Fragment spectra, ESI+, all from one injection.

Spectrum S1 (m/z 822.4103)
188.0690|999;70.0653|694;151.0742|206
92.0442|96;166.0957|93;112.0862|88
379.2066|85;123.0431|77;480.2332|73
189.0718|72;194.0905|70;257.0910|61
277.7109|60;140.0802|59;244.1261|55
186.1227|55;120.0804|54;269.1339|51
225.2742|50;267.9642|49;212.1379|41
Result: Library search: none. No formula scored well. Low-mass fragments fit 123.0431 C7H7O2+, 120.0804 C8H10N+, 112.0862 C5H10N3+, 70.0653 C4H8N+. RT 10.8 min.

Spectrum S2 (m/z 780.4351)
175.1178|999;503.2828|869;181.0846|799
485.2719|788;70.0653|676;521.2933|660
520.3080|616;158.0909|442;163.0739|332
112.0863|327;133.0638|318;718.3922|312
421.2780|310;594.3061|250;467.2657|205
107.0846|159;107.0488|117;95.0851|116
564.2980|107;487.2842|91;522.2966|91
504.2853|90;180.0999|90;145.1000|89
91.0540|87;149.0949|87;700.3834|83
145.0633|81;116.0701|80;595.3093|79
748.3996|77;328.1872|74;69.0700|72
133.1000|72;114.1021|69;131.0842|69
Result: Tentatively 13-des-O-methylonnamide A, C=C1CC(OC)(C(O)C(=O)NC2OCOC3C2OC(CC(O)CCCC=CC=CC=CC(=O)NC(CCCNC(=N)N)C(=O)O)C(C)(C)C3O)OC(C)C1C or a related isomer (C38H61N5O12, [M+H]+). (p = 0.51). RT 10.9 min.
Peak formulas, by exact mass: 69.0700 C5H9+ | 70.0653 C4H8N+ | 91.0540 C7H7+ | 95.0851 C7H11+ | 107.0488 C7H7O+ | 107.0846 C8H11+ | 112.0863 C5H10N3+ | 114.1021 C5H12N3+ | 116.0701 C5H10NO2+ | 131.0842 C10H11+ | 133.0638 C9H9O+ | 133.1000 C10H13+ | 145.0633 C10H9O+ | 145.1000 C11H13+ | 149.0949 C10H13O+ | 158.0909 C6H12N3O2+ | 163.0739 C10H11O2+ | 175.1178 C6H15N4O2+ | 181.0846 C10H13O3+ | 467.2657 C28H37NO5+• | 487.2842 C20H43N2O11+ | 520.3080 C25H46NO10+ | 594.3061 C25H46N4O12+•
Ranked candidates for C38H61N5O12 [M+H]+: 13-des-O-methylonnamide A, C=C1CC(OC)(C(O)C(=O)NC2OCOC3C2OC(CC(O)CCCC=CC=CC=CC(=O)NC(CCCNC(=N)N)C(=O)O)C(C)(C)C3O)OC(C)C1C: 0.09 | icadamide C, C=C1CC(OC)(C(O)C(=O)NC2OCOC3C2OC(CC(C=CCC=CC=CC(=O)NC(CCCNC(=N)N)C(=O)O)OC)C(C)(C)C3OC)OC(C)C1C: 0.04 | pseudoonnamide A, C=C1CC(O)(C(O)C(=O)NC2OCOC3C2OC(CC(O)CCCC=CC=CC=CC(=O)NC(CCCNC(=N)N)C(=O)O)C(C)(C)C3OC)OC(C)C1C: 0.03 | not listed: 0.84

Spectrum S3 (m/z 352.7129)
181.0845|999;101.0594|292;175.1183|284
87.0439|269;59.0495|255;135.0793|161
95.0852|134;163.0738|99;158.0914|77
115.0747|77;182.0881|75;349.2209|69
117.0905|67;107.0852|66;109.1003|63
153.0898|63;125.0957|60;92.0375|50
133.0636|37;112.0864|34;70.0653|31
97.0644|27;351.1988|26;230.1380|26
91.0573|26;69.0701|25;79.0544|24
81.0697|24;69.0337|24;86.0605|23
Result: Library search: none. No formula scored well. Low-mass fragments fit 125.0957 C8H13O+, 117.0905 C6H13O2+, 115.0747 C6H11O2+, 109.1003 C8H13+, 107.0852 C8H11+, 101.0594 C5H9O2+, 95.0852 C7H11+, 87.0439 C4H7O2+, 59.0495 C3H7O+. RT 10.9 min.

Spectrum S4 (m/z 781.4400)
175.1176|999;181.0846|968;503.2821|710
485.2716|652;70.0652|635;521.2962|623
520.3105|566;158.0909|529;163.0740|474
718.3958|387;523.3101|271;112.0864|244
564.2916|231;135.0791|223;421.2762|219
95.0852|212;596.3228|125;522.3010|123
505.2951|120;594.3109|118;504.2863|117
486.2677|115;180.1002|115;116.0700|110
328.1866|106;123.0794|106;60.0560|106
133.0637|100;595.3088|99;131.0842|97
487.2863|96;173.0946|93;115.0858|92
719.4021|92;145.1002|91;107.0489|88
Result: Best ion formula, uncertain: C38H62N5O12+. What was isolated is the M+1 isotope of that ion. (p = 0.67). RT 10.9 min.

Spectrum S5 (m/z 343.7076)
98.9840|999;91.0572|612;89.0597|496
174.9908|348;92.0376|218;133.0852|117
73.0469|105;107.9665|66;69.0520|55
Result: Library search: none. No formula scored well. Low-mass fragments fit 133.0852 C6H13O3+, 89.0597 C4H9O2+. RT 10.9 min.

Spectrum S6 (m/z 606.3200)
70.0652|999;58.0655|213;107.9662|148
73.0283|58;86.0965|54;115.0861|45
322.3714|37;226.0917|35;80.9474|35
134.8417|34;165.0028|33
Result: Best ion formula, uncertain: C28H44N7O8+. (p = 0.58). RT 11.0 min.
Peak formulas, by exact mass: 58.0655 C3H8N+ | 70.0652 C4H8N+ | 73.0283 C3H5O2+ | 86.0965 C5H12N+ | 115.0861 C5H11N2O+
Ranked candidates for C28H43N7O8 [M+H]+: nazumamide A, CCC(NC(=O)C(NC(=O)C1CCCN1C(=O)C(CCCNC(=N)N)NC(=O)c1cc(O)ccc1O)C(C)CC)C(=O)O: 0.43 | not listed: 0.57

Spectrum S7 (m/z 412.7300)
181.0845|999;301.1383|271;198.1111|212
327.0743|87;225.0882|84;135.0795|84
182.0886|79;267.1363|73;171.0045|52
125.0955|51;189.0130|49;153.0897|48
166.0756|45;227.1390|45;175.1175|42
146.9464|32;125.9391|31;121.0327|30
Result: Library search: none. No formula scored well. Low-mass fragments fit 135.0795 C9H11O+, 125.0955 C8H13O+. RT 11.1 min.

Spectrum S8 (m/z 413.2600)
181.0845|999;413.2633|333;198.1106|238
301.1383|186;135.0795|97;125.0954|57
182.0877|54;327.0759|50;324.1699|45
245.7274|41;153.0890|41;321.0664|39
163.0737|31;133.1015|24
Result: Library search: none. No formula scored well. Low-mass fragments fit 135.0795 C9H11O+, 125.0954 C8H13O+. RT 11.1 min.

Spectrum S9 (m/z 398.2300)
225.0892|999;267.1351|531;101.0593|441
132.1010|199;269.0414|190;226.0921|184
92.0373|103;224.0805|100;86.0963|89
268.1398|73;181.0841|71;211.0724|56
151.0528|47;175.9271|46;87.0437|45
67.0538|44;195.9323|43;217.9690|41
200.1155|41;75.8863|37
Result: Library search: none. No formula scored well. Low-mass fragments fit 132.1010 C6H14NO2+, 101.0593 C5H9O2+, 86.0963 C5H12N+. RT 11.1 min.

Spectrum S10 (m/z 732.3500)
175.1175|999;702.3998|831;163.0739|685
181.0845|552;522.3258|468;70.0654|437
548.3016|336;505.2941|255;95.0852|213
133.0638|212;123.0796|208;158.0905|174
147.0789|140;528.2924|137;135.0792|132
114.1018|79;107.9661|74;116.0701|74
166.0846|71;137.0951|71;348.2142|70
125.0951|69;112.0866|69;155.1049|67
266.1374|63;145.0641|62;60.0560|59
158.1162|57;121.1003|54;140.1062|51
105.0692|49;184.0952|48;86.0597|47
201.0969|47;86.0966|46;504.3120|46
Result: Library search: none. No formula scored well. Low-mass fragments fit 140.1062 C8H14NO+, 137.0951 C9H13O+, 123.0796 C8H11O+, 121.1003 C9H13+, 116.0701 C5H10NO2+, 114.1018 C5H12N3+, 112.0866 C5H10N3+, 95.0852 C7H11+, 70.0654 C4H8N+. RT 11.1 min.

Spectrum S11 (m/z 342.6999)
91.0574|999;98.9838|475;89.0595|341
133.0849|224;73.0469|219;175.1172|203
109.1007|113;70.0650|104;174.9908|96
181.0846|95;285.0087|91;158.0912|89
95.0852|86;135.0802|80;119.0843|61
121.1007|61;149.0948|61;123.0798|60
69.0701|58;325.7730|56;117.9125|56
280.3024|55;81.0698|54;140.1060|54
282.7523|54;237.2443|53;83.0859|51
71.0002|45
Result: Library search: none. No formula scored well. Low-mass fragments fit 140.1060 C8H14NO+, 135.0802 C9H11O+, 133.0849 C6H13O3+, 123.0798 C8H11O+, 121.1007 C9H13+, 119.0843 C9H11+, 109.1007 C8H13+, 95.0852 C7H11+, 89.0595 C4H9O2+, 81.0698 C6H9+, 70.0650 C4H8N+, 69.0701 C5H9+. RT 11.1 min.

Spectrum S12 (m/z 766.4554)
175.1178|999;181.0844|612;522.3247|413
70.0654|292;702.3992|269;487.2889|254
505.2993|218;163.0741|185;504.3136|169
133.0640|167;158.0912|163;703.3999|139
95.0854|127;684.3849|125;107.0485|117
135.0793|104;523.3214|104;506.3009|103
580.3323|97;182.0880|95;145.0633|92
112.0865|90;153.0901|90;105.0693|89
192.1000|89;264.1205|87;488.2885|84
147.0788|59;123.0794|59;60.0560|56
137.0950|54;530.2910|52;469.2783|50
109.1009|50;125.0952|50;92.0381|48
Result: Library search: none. No formula scored well. Low-mass fragments fit 158.0912 C6H12N3O2+, 125.0952 C8H13O+, 112.0865 C5H10N3+, 109.1009 C8H13+, 107.0485 C7H7O+, 105.0693 C8H9+, 95.0854 C7H11+, 70.0654 C4H8N+. RT 11.1 min.

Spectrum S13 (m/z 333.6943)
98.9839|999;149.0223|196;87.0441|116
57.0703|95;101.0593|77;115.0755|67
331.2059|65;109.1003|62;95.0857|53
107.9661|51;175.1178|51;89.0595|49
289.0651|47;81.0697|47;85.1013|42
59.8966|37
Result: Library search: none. No formula scored well. Low-mass fragments fit 109.1003 C8H13+, 101.0593 C5H9O2+, 87.0441 C4H7O2+. RT 11.1 min.

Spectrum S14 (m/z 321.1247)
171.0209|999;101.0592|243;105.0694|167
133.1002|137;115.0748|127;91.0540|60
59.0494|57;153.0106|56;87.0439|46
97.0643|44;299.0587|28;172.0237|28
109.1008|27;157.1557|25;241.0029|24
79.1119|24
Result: Ion C16H21N2O3S+, likely [M+H]+ of C16H20N2O3S; structure open. (p = 0.75). RT 11.2 min.
Peak formulas, by exact mass: 59.0494 C3H7O+ | 87.0439 C4H7O2+ | 91.0540 C7H7+ | 97.0643 C6H9O+ | 101.0592 C5H9O2+ | 105.0694 C8H9+ | 115.0748 C6H11O2+ | 133.1002 C10H13+ | 153.0106 C6H5N2OS+ | 171.0209 C6H7N2O2S+
Ranked candidates for C16H20N2O3S [M+H]+: CCCOc1ccc(Cc2c(O)nc(SC)[nH]c2=O)cc1C: 0.09 | CCCCOc1ccc(Cc2c(O)nc(SC)[nH]c2=O)cc1: 0.07 | not listed: 0.84

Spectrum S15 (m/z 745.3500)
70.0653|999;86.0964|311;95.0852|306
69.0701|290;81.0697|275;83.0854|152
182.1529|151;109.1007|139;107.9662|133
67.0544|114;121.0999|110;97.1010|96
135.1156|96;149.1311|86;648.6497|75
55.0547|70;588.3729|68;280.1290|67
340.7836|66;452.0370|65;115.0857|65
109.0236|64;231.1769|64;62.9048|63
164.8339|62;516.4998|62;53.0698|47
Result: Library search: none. No formula scored well. Low-mass fragments fit 135.1156 C10H15+, 115.0857 C5H11N2O+, 109.1007 C8H13+, 97.1010 C7H13+, 95.0852 C7H11+, 86.0964 C5H12N+, 83.0854 C6H11+, 81.0697 C6H9+, 70.0653 C4H8N+, 69.0701 C5H9+, 67.0544 C5H7+. RT 11.2 min.

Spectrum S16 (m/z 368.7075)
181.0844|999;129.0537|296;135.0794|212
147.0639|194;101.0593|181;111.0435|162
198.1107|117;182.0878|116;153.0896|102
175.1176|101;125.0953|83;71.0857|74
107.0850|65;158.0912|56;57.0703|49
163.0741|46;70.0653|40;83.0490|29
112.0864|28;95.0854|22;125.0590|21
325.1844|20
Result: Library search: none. No formula scored well. Low-mass fragments fit 158.0912 C6H12N3O2+, 129.0537 C6H9O3+, 125.0953 C8H13O+, 111.0435 C6H7O2+, 107.0850 C8H11+, 101.0593 C5H9O2+, 71.0857 C5H11+. RT 11.3 min.

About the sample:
Organism: Theonella swinhoei
Instrument: Q Exactive
Study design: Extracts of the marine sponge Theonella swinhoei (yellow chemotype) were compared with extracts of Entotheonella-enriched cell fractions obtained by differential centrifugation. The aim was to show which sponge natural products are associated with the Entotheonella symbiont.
Strain: yellow chemotype
Material: whole sponge extract
Title: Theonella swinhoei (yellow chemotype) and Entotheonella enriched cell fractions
